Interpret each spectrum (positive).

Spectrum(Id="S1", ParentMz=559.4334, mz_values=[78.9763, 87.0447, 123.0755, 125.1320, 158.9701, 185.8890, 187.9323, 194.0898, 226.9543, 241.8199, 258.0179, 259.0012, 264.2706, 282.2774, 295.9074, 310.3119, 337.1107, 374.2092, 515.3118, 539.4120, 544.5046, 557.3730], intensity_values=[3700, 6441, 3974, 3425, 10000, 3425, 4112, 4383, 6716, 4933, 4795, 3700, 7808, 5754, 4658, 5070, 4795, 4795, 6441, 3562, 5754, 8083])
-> Ion formula probably C35H59O5+. A better scan would help confirm this. RT 9.3 min.

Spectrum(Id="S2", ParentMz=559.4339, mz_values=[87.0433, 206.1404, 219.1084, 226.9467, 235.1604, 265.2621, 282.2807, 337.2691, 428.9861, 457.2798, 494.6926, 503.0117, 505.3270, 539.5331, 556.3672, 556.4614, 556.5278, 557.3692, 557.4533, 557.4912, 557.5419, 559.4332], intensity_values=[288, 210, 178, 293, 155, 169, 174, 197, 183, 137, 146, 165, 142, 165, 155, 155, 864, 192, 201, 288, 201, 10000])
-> Ion formula probably C35H59O5+. A better scan would help confirm this. RT 9.4 min.

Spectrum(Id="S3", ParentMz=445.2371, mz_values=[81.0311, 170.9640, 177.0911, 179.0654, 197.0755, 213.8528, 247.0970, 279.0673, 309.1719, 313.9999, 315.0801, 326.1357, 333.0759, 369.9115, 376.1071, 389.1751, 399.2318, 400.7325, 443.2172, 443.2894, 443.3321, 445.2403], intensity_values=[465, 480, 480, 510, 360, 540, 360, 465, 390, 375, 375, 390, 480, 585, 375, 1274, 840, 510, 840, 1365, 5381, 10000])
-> Precursor loses CH2O2 to 399.2318, C4H8 to 389.1751. Formula: undetermined. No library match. RT 9.4 min.

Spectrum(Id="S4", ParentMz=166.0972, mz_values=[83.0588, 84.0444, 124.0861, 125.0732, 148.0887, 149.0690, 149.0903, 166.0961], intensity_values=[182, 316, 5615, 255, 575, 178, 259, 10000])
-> Likely formula C8H11N3O ([M+H]+, ion C8H12N3O+). Likely class: Organonitrogen compounds. A better scan would help confirm this. (p = 0.92). RT 9.4 min.
Annotated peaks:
  166.0961 C8H12N3O+ precursor
  124.0861 C6H10N3+ (C2H2O lost)
  84.0444 C4H6NO+ (C4H6N2 lost)
Structure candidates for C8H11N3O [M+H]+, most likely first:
  7% N-(2,5-dimethylpyrimidin-4-yl)acetamide, CC(=O)Nc1nc(C)ncc1C (in silico)
  6% N-(2,6-dimethylpyrimidin-4-yl)acetamide, CC(=O)Nc1cc(C)nc(C)n1 (in silico)
  5% N-(4,6-dimethylpyrimidin-2-yl)acetamide, CC(=O)Nc1nc(C)cc(C)n1
  82% other

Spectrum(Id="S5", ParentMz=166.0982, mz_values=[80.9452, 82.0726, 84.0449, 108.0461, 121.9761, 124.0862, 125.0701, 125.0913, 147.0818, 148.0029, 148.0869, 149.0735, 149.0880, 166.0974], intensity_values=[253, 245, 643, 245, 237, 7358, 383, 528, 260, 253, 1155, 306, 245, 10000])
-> Likely formula C8H11N3O ([M+H]+, ion C8H12N3O+). A better scan would help confirm this. (p = 0.83). RT 9.4 min.
Annotated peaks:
  166.0974 C8H12N3O+ precursor
  148.0869 C8H10N3+ (H2O lost)
  125.0701 C6H9N2O+ (C2H3N lost)
  124.0862 C6H10N3+ (C2H2O lost)
  84.0449 C4H6NO+ (C4H6N2 lost)
Structure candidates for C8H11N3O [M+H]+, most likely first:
  8% N-(2,5-dimethylpyrimidin-4-yl)acetamide, CC(=O)Nc1nc(C)ncc1C (in silico)
  4% CC(=O)Nc1cnc(C)nc1C (in silico)
  3% CC(=O)Nc1nc(C)cnc1C (in silico)
  85% other

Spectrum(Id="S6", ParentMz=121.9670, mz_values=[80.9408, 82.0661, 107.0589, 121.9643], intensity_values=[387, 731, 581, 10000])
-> Likely inorganic or metal-containing ion. A better scan would help confirm this. (p = 0.72). RT 9.5 min.

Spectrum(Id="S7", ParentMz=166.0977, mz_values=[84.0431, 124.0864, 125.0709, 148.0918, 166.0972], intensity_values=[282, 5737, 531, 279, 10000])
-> Likely formula C8H11N3O ([M+H]+, ion C8H12N3O+). A better scan would help confirm this. (p = 0.87). RT 9.5 min.
Annotated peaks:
  166.0972 C8H12N3O+ precursor
  125.0709 C6H9N2O+ (C2H3N lost)
  124.0864 C6H10N3+ (C2H2O lost)
  84.0431 C4H6NO+ (C4H6N2 lost)

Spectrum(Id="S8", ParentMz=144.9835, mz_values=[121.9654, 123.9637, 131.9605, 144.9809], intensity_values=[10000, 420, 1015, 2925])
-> Ion formula probably C5H2N2NaS+. A better scan would help confirm this. Much of the strong signal is not assigned to this ion. RT 9.5 min.

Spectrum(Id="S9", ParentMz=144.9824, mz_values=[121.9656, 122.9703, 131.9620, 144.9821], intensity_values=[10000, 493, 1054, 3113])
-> Likely inorganic or metal-containing ion. (p = 0.80). RT 9.5 min.

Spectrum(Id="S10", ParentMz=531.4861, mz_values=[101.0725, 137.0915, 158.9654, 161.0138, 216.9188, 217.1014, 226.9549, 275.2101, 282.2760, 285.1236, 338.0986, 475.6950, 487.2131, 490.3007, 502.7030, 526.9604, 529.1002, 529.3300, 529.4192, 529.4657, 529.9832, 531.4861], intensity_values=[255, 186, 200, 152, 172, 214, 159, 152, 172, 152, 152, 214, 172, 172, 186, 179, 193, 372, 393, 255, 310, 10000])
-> The ion is C32H64N2NaO2+. Another ion of the same compound would help confirm this. RT 9.6 min.

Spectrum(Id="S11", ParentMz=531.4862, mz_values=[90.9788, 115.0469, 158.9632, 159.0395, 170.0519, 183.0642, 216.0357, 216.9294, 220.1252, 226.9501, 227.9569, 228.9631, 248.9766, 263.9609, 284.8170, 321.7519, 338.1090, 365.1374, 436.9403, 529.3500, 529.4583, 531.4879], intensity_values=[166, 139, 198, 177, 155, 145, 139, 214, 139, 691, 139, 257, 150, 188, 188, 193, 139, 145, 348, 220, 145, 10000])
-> The ion is C32H64N2NaO2+. Another ion of the same compound would help confirm this. RT 9.6 min.

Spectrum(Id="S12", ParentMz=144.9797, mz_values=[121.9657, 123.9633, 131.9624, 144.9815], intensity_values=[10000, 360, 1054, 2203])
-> Likely inorganic or metal-containing ion. (p = 0.80). RT 9.6 min.

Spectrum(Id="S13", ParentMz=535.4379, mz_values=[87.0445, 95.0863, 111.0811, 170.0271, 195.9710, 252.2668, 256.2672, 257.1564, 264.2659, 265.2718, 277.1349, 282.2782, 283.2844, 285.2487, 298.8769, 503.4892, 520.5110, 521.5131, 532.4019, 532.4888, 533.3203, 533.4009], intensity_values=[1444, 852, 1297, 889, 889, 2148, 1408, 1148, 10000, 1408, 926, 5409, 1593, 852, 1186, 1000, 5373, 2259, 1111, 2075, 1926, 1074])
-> By mass alone: 95.0863 C7H11+, 87.0445 C4H7O2+. Formula: undetermined. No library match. RT 9.7 min.

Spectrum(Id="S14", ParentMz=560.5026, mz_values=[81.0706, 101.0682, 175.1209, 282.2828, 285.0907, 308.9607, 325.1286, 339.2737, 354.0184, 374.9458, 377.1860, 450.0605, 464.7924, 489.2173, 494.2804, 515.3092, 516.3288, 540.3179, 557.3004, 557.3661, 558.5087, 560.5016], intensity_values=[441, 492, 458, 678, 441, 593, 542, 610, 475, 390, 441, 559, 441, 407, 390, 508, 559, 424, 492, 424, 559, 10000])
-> Ion formula probably C36H66NO3+. A better scan would help confirm this. RT 9.7 min.

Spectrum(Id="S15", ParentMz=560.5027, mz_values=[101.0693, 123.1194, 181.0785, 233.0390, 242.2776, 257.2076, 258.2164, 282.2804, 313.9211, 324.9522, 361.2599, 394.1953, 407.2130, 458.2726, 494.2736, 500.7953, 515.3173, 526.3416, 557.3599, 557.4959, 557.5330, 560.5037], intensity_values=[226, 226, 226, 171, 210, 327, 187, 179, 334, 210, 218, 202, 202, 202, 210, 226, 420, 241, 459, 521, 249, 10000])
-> Ion formula probably C36H66NO3+. A better scan would help confirm this. RT 9.8 min.

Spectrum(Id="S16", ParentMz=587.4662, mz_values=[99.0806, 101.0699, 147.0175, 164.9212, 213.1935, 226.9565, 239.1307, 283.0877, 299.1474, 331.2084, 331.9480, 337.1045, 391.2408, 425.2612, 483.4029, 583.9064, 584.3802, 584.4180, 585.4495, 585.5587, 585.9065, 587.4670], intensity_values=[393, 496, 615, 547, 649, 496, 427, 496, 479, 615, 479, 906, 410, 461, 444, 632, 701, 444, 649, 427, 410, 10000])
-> Ion formula probably C37H63O5+. A better scan would help confirm this. RT 9.8 min.

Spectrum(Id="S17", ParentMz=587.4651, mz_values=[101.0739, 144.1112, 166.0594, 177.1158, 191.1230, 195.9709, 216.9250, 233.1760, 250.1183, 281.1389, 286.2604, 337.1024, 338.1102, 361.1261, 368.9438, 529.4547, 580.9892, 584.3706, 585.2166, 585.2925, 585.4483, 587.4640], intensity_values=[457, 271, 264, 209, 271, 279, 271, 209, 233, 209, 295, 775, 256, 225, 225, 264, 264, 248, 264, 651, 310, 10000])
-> Ion formula probably C37H63O5+. A better scan would help confirm this. RT 9.8 min.

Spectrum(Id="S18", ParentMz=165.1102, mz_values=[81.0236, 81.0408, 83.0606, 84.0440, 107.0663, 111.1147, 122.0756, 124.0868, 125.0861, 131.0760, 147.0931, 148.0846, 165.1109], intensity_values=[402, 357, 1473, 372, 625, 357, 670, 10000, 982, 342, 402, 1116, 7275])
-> Ion formula probably C6H14N4Na+. This spectrum alone may not be enough to confirm it. (p = 0.58). RT 9.8 min.
Annotated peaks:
  165.1109 C6H14N4Na+ precursor
  148.0846 C6H11N3Na+ (NH3 lost)
  124.0868 C6H10N3+ (H4NNa lost)
  83.0606 C4H7N2+ (C2H7N2Na lost)

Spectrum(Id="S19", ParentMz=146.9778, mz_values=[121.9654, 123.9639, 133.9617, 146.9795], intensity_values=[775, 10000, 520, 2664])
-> Likely inorganic or metal-containing ion. (p = 0.80). RT 9.9 min.

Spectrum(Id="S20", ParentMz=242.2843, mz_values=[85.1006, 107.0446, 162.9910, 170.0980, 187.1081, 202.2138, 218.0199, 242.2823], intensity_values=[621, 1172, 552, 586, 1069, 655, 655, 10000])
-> Ion formula probably C16H36N+. RT 9.9 min.

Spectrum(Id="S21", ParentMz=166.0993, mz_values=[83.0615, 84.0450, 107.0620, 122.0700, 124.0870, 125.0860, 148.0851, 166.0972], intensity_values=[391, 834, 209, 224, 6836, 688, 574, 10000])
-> Likely formula C8H11N3O ([M+H]+, ion C8H12N3O+). (p = 0.88). RT 10.0 min.
Annotated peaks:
  166.0972 C8H12N3O+ precursor
  124.0870 C6H10N3+ (C2H2O lost)
  84.0450 C4H6NO+ (C4H6N2 lost)
  83.0615 C4H7N2+ (C4H5NO lost)
Structure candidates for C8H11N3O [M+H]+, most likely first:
  9% N-(2,5-dimethylpyrimidin-4-yl)acetamide, CC(=O)Nc1nc(C)ncc1C (in silico)
  4% CC(=O)Nc1cnc(C)nc1C (in silico)
  4% CC(=O)Nc1nc(C)cnc1C (in silico)
  83% other

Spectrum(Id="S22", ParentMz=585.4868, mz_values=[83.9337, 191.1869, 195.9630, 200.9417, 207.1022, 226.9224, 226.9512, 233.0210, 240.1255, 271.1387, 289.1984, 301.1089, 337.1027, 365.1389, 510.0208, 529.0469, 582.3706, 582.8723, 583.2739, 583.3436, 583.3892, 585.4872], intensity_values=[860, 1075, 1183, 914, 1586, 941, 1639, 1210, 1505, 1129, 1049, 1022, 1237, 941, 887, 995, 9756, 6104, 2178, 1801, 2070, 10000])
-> Ion formula probably C36H66NaO4+. A better scan would help confirm this. Much of the strong signal is not assigned to this ion. RT 10.1 min.

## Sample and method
Organism or sample type: Homo sapiens
Acquired on: impact
Study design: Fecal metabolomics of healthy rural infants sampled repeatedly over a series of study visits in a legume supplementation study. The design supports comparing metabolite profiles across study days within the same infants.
Material: feces
Method: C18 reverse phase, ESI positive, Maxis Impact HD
Extract: ethanol-water (9:1)
Clinical group: healthy
Time: day 12
Dataset: Malawi Legume Study
Keywords: Stool, metabolomics
Accession: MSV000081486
